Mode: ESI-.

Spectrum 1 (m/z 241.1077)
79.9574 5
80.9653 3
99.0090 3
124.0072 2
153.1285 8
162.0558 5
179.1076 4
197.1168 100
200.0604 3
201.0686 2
Tentative composition C12H17O5-. The call may need more than this one scan. Retention 3.5 min. Energy setting: 30.

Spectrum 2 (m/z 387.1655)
59.0137 20 C2H3O2-
71.0138 3
75.0096 3
80.9653 6
89.0244 7 C3H5O3-
101.0244 4 C4H5O3-
104.0352 4
113.0253 5
113.0356 19 C4H5N2O2-
114.0558 100 C5H8NO2-
116.0502 14 C8H6N-
119.0346 4 C4H7O4-
125.0353 5 C5H5N2O2-
130.0872 5 C6H12NO2-
136.0763 3
137.0242 12 C7H5O3-
143.0459 33 C5H7N2O3-
163.1129 9 C11H15O-
184.1089 15 C8H14N3O2-
214.1200 10 C9H16N3O3-
258.1089 33 C10H16N3O5-
261.1613 12 C15H21N2O2-
272.1036 14 C14H14N3O3-
313.2239 3
333.2191 2
357.2137 10
387.1672 48 C19H23N4O5- precursor
[M-H]- of C19H24N4O5; a weak lead is NC(CO)C(=O)NC(Cc1c[nH]c2ccccc12)C(=O)N1CCCC1C(=O)O or something close to it. Likely class: Carboxylic acids and derivatives. Confidence 0.65. Retention 3.5 min. Energy setting: 30.
Candidates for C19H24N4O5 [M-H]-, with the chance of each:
NC(CO)C(=O)NC(Cc1c[nH]c2ccccc12)C(=O)N1CCCC1C(=O)O (0.65)
other (0.35)

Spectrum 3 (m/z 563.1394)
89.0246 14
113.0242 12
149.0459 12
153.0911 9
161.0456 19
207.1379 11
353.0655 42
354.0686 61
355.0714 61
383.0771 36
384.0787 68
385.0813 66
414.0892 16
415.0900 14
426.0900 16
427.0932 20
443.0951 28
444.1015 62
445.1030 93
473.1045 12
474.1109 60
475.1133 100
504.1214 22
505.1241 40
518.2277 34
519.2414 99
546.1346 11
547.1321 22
C26H27O14-; most likely C26H28O14 as [M-H]-. No structure assigned. Some main peaks are unassigned, so the spectrum may be mixed. Retention 3.5 min. Energy setting: 30.

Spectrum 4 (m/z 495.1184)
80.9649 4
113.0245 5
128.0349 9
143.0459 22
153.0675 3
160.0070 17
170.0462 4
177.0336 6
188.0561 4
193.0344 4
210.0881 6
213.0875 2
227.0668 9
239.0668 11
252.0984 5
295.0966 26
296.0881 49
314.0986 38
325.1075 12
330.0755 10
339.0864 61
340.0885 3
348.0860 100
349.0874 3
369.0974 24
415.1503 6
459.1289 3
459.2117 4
Fragments with one fitting formula: 143.0459 C5H7N2O3-, 128.0349 C5H6NO3-. Retention 3.6 min. Energy setting: 30.

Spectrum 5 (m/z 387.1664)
59.0138 7 C2H3O2-
78.9798 3
79.9572 4
80.9653 14
101.0245 4
104.0352 4 C3H6NO3-
107.8756 3
113.0259 4
113.0348 17 C4H5N2O2-
114.0559 100 C5H8NO2-
115.8480 3
116.0508 13 C8H6N-
130.0871 6 C6H12NO2-
143.0461 36 C5H7N2O3-
184.1093 14 C8H14N3O2-
191.0722 3
194.7996 3
214.1194 8 C9H16N3O3-
258.1086 37 C10H16N3O5-
272.1044 10
357.1622 5
357.2148 13
387.1654 38 C19H23N4O5- precursor
[M-H]- of C19H24N4O5; a weak lead is NC(CO)C(=O)NC(Cc1c[nH]c2ccccc12)C(=O)N1CCCC1C(=O)O or something close to it. Likely class: Carboxylic acids and derivatives. Confidence 0.66. Retention 3.6 min. Energy setting: 30.
Candidates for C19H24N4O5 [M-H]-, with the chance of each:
NC(CO)C(=O)NC(Cc1c[nH]c2ccccc12)C(=O)N1CCCC1C(=O)O (0.66)
other (0.34)

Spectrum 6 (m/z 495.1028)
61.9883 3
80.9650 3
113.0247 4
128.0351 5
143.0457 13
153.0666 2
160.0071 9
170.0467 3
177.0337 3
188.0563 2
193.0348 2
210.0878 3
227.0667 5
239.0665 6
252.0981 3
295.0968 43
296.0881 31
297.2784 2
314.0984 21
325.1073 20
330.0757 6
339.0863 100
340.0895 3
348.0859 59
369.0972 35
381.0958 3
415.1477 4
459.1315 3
Fragments with one fitting formula: 143.0457 C5H7N2O3-, 128.0351 C5H6NO3-. Retention 3.6 min. Energy setting: 30.

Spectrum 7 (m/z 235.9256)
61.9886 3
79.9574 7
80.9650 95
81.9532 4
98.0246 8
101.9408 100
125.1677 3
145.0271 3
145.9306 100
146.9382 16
Likely inorganic or metal-containing ion. Confidence 0.80. Retention 3.4 min. Energy setting: 30.

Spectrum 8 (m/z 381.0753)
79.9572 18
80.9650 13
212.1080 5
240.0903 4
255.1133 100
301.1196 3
Candidate ion formulas, none certain: C16H17N2O7S- (score 0.86, explains 89%). Top candidate: [M-H]- of C16H18N2O7S. If C16H17N2O7S-: main product ions: 255.1133 C15H15N2O2-, 212.1080 C14H14NO-, 80.9650 HO3S-. Retention 3.5 min. Energy setting: 30.

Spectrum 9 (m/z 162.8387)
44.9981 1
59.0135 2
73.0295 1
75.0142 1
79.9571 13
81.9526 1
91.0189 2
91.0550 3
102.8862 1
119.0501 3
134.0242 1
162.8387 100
Unknown. Retention 3.5 min. Energy setting: 30.

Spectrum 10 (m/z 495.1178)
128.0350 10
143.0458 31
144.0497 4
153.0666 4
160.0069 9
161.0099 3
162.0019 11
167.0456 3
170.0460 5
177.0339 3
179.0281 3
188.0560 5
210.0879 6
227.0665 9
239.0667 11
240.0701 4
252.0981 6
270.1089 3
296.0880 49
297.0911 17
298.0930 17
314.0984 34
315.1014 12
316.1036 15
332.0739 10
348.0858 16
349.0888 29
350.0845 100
Candidate ion formulas, none certain: C20H23N4O9S- (score 0.43, explains 97%). Fragments with one fitting formula: 143.0458 C5H7N2O3-, 128.0350 C5H6NO3-. Retention 3.5 min. Energy setting: 30.

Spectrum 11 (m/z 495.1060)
56.8966 3
76.9337 3
80.9652 3
128.0354 6
143.0457 21
153.0652 3
160.0075 11 C10H5Cl-•
197.0569 3
204.7715 4
210.0877 6
227.0669 8
239.0662 16
252.0966 5
269.0436 6 C9H14ClO7-
295.0974 43 C18H15O4-
296.0877 39
297.2802 4
314.0985 30
325.1078 19 C19H17O5-
330.0760 8
339.0333 5
339.0864 100 C19H15O6-
348.0861 77
369.0974 38 C20H17O7-
381.0980 3
415.1454 4
459.1265 4
C23H24ClO10-; most likely C23H24O10 as [M+Cl]-. No structure assigned. Another ion of the same compound would help confirm this. Confidence 0.82. Retention 3.6 min. Energy setting: 30.

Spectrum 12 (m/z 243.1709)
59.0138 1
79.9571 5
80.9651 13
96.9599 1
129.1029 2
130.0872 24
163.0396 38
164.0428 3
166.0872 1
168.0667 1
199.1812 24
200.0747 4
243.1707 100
C12H23N2O3-; most likely C12H24N2O3 as [M-H]-. No structure assigned. Retention 3.5 min. Energy setting: 30.

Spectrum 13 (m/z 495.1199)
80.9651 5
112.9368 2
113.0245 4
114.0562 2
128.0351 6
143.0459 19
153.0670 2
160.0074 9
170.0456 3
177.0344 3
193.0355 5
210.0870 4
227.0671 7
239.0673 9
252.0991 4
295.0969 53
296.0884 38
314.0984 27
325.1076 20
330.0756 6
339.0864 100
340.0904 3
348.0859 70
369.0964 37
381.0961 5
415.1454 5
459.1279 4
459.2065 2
Fragments with one fitting formula: 143.0459 C5H7N2O3-, 128.0351 C5H6NO3-. The spectrum may be mixed. Retention 3.6 min. Energy setting: 30.

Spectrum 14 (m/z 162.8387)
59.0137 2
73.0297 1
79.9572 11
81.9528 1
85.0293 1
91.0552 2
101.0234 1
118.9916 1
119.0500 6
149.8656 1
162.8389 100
No annotation. Retention 3.4 min. Energy setting: 30.

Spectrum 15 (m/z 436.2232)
86.0246 22 C3H4NO2-
119.0500 21 C8H7O- (*C=Cc1ccc(O)cc1)
120.0122 39
120.0534 11
121.0557 2
126.0561 4 C6H8NO2-
128.0351 11 C5H6NO3-
145.0291 7 C9H5O2- (*C(=O)C=Cc1ccc(O)cc1)
146.0323 5
147.0343 2
153.0669 9 C7H9N2O2-
170.0455 25 C7H8NO4-
171.0775 4
195.0770 8 C9H11N2O3-
213.0877 100 C9H13N2O4-
214.0909 5
239.0663 2
257.0773 38
273.0547 25
290.1871 2
291.0650 79 C18H11O4-
291.1899 4
292.0678 4
292.1930 4
316.1660 8 C17H22N3O3-
317.1687 23
318.1715 24
[M-H]- of C25H31N3O4, probably Dicoumaroyl Spermidine, O=C(C=Cc1ccc(O)cc1)NCCCCNCCCNC(=O)C=Cc1ccc(O)cc1. This scan alone may not settle the call. Confidence 0.75. Retention 3.6 min. Energy setting: 30.
Candidates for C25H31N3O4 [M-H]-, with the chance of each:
Dicoumaroyl Spermidine, O=C(C=Cc1ccc(O)cc1)NCCCCNCCCNC(=O)C=Cc1ccc(O)cc1 (0.75)
NCCCNCCCCN(C(=O)C=Cc1ccc(O)cc1)C(=O)C=Cc1ccc(O)cc1 (0.04)
other (0.21)

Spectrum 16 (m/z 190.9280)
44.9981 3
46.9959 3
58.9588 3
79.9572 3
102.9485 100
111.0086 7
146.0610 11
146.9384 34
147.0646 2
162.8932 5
Likely inorganic or metal-containing ion. Confidence 0.80. Retention 3.4 min. Energy setting: 30.

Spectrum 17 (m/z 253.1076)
74.0246 59
75.0217 2
75.0280 10
80.9651 3
138.0679 2
149.0969 3
153.0918 100 C9H13O2-
178.0588 3
191.1071 23 C12H15O2-
193.0741 2
194.0772 5
209.0753 3
209.1197 3
210.0231 3
Tentative composition C13H17O5-. Confidence 0.58. Retention 3.4 min. Energy setting: 30.

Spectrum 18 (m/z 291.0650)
79.9573 4
80.9650 16 HO3S-
82.0296 3
84.0455 3
86.0246 26 C3H4NO2-
87.0281 7
120.0122 35 C3H6NO2S-
121.0162 11
124.0075 6 C2H6NO3S-
126.0558 17 C6H8NO2-
127.0599 15
128.0352 36 C5H6NO3-
129.0386 19 C6H9OS-
153.0667 12 C7H9N2O2-
154.0697 11 C8H12NS-
170.0455 19 C7H8NO4-
171.0491 22 C8H11O2S-
171.0765 12 C7H11N2O3-
172.0806 13 C8H14NOS-
196.0802 4
202.0872 3
209.1283 3
213.0879 42 C9H13N2O4-
214.0909 100
230.0828 5
246.0773 10
258.0798 7
274.0599 5
C10H15N2O6S-; most likely C10H16N2O6S as [M-H]-. No structure assigned. Likely class: Carboxylic acids and derivatives. Confidence 1.00. Retention 3.6 min. Energy setting: 30.
Candidates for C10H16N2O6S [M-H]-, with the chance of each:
CC(=O)NC(CCC(=O)NC(CS)C(=O)O)C(=O)O (in silico) (0.15)
other (0.85)

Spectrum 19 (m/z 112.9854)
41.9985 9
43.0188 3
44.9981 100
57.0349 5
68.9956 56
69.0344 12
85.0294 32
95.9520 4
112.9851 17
C2F3O2-; most likely C2HF3O2 as [M-H]-. No structure assigned. Some main peaks are unassigned, so the spectrum may be mixed. Retention 3.5 min. Energy setting: 30.

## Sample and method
Organism: Mus musculus
Mass spectrometer: Thermo Orbitrap Exploris 120
This injection: material: ileal contents; strain: C57BL/6J; treatment: sodium fluoride (gavage); dose: 24 mg/kg; time: 8 weeks; extract: 80% methanol-water
Title: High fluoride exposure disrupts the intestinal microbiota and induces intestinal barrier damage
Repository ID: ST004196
